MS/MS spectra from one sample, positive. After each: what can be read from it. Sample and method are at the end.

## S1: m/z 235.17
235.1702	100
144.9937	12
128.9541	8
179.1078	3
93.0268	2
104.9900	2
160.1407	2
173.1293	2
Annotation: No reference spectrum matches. No confident formula. tR 2162 s.

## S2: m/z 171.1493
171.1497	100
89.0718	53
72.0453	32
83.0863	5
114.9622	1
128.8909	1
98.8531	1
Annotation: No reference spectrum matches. No confident formula. Small ions: 89.0718 C3H9N2O+, 83.0863 C6H11+, 72.0453 C3H6NO+. tR 2145 s.

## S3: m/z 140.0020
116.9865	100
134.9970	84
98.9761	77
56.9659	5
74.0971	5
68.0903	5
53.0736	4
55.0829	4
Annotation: Reads as inorganic or metal-containing ion. tR 2144 s.

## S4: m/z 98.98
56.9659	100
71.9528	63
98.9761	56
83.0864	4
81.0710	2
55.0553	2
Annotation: Reads as inorganic or metal-containing ion. tR 2125 s.

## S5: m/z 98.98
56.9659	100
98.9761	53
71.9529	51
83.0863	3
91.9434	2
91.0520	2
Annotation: Reads as inorganic or metal-containing ion. tR 2104 s.

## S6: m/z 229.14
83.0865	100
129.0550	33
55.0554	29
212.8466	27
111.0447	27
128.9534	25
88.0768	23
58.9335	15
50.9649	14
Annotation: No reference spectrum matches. No confident formula. tR 2120 s.

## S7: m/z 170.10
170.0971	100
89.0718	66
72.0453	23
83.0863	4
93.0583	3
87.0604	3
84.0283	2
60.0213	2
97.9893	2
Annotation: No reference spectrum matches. No confident formula. Small ions: 83.0863 C6H11+. tR 2174 s.

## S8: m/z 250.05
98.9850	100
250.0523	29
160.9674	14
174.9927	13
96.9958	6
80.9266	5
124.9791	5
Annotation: Reads as inorganic or metal-containing ion. tR 2153 s.

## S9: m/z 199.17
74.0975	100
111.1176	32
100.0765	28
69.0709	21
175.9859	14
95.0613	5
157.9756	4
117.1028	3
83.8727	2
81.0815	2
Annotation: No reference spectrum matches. No confident formula. Small ions: 111.1176 C8H15+, 69.0709 C5H9+. tR 2160 s.

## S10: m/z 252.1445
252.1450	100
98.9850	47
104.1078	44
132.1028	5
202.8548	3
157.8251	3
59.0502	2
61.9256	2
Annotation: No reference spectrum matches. No confident formula. Small ions: 132.1028 C6H14NO2+, 104.1078 C5H14NO+, 59.0502 C3H7O+. tR 2160 s.

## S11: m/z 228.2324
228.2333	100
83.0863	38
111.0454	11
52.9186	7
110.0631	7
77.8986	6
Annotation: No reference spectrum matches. No confident formula. Small ions: 83.0863 C6H11+. tR 2127 s.

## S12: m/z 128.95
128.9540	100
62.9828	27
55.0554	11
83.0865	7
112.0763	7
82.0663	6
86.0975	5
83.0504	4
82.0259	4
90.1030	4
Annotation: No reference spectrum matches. No confident formula. tR 2159 s.

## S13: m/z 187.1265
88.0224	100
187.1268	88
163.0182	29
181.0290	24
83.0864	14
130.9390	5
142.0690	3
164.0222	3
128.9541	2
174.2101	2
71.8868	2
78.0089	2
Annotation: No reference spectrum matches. No confident formula. Small ions: 83.0864 C6H11+. tR 2179 s.

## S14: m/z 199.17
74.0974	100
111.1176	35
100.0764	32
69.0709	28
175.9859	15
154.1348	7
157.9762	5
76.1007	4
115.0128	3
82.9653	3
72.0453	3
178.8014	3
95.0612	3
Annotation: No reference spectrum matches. No confident formula. Small ions: 111.1176 C8H15+, 69.0709 C5H9+. tR 2185 s.

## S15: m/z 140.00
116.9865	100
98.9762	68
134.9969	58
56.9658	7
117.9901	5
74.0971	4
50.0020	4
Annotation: Reads as inorganic or metal-containing ion. tR 2155 s.

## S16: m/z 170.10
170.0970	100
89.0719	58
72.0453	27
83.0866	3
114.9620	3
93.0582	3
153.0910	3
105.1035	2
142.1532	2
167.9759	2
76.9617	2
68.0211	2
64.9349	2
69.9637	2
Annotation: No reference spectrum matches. No confident formula. Small ions: 83.0866 C6H11+. tR 2107 s.

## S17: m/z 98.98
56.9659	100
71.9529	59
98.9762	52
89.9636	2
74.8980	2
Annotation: Reads as inorganic or metal-containing ion. tR 2160 s.

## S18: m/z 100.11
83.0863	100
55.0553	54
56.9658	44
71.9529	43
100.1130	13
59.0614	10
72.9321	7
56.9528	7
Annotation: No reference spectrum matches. No confident formula. tR 2145 s.

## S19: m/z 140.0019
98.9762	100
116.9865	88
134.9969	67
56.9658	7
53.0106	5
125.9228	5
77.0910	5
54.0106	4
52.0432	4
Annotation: Reads as inorganic or metal-containing ion. tR 2112 s.

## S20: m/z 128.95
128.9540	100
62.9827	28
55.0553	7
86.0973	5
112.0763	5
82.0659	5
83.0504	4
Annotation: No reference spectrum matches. No confident formula. tR 2117 s.

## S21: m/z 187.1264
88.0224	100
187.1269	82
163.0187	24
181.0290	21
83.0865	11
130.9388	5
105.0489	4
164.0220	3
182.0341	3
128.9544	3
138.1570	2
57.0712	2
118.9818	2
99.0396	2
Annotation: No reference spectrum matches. No confident formula. Small ions: 83.0865 C6H11+. tR 2156 s.

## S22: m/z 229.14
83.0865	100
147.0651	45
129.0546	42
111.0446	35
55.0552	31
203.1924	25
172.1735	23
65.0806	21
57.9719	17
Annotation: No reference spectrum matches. No confident formula. tR 2157 s.

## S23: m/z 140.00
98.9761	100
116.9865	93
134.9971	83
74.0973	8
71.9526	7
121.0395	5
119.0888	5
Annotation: Reads as inorganic or metal-containing ion. tR 2122 s.

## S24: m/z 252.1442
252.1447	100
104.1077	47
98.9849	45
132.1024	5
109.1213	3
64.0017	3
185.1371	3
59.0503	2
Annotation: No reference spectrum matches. No confident formula. Small ions: 132.1024 C6H14NO2+, 104.1077 C5H14NO+. tR 2139 s.

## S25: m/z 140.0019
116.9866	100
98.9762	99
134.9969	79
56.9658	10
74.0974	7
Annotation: Reads as inorganic or metal-containing ion. tR 2177 s.

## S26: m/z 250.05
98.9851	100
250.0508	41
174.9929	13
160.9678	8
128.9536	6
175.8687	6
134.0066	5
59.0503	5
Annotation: Reads as inorganic or metal-containing ion. This scan alone may not settle the call. tR 2118 s.

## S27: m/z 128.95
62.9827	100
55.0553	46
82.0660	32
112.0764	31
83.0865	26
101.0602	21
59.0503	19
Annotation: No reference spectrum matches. No confident formula. tR 2180 s.

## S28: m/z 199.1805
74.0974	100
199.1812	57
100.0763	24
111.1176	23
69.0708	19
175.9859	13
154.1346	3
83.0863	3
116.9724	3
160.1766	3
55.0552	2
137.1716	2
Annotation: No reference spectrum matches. No confident formula. Small ions: 111.1176 C8H15+, 100.0763 C5H10NO+, 74.0974 C4H12N+, 69.0708 C5H9+. tR 2124 s.

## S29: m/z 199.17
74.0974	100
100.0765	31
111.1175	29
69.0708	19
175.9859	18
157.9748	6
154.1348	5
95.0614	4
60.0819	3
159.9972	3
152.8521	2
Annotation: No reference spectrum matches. No confident formula. Small ions: 111.1175 C8H15+, 69.0708 C5H9+. tR 2138 s.

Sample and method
Sample origin: Bradyrhizobium
Instrument: Q Exactive
Preparation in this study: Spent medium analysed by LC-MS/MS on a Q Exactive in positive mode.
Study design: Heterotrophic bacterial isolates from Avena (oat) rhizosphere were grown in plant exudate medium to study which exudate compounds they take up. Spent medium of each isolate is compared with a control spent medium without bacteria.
Material: spent medium
Treatment: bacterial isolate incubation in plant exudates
Method: Q Exactive, positive mode, LC-MS/MS
Strain: URHA0013
Study: Avena isolates exudates uptake
Repository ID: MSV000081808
